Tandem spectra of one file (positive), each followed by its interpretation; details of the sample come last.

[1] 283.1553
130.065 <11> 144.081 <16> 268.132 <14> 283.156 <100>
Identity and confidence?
C16H19N4O+; most likely C16H18N4O as [M+H]+. No structure assigned. Estimated probability 0.84. RT = 6.6 min.
Ranked candidates for C16H18N4O [M+H]+: 0.14 O=C1NCC2CN(Cc3ccnc4ccccc34)CCN12 | 0.86 not listed
Peaks: 130.065 C9H8N+ (C7H11N3O lost) | 144.081 C10H10N+ (C6H9N3O lost) | 268.132 C15H16N4O+• | 283.156 precursor

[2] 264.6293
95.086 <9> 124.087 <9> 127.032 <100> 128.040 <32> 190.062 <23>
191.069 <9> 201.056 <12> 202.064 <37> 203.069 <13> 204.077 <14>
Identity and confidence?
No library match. No formula scored well. RT = 6.6 min

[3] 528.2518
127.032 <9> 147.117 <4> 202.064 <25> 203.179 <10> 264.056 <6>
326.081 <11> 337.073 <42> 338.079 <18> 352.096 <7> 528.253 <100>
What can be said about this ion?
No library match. No formula scored well. By mass alone: 147.117 C11H15+. RT = 6.6 min

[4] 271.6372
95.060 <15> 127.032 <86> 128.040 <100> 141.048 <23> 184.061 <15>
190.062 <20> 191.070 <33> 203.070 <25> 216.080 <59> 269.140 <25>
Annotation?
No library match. No formula scored well. RT = 6.6 min

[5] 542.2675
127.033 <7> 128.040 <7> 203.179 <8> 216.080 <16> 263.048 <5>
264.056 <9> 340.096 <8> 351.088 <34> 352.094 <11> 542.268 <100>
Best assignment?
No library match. No formula scored well. RT = 6.6 min

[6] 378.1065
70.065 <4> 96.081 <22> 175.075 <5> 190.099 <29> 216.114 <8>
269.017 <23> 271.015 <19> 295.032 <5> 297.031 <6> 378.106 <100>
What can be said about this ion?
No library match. No formula scored well. By mass alone: 96.081 C6H10N+, 70.065 C4H8N+. RT = 6.7 min

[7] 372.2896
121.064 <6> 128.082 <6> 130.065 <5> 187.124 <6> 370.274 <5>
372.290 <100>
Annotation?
Tentative composition C24H38NO2+. A better scan would help confirm this. Estimated probability 0.82. RT = 6.8 min.
Peaks: 121.064 C8H9O+ | 130.065 C9H8N+ | 372.290 precursor

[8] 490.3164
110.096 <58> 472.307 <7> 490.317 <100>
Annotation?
Ion formula C28H44NO6+; adduct and structure open. A better scan would help confirm this. Estimated probability 0.98. RT = 6.8 min.
Ranked candidates for C28H43NO6 [M+H]+: 0.13 Borrelidin, CC1CC(C)CC(C)C(O)C(C#N)=CC=CCC(C2CCCC2C(=O)O)OC(=O)CC(O)C(C)C1 | 0.87 not listed
Peaks: 110.096 C7H12N+ | 472.307 C28H42NO5+ (H2O lost) | 490.317 precursor

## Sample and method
Sample origin: Smenospongia (sponge)
Extract: dichloromethane-methanol (1:1)
Method: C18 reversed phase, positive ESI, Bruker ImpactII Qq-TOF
Material: frozen sponge tissue
Setting: Florida Keys
Title: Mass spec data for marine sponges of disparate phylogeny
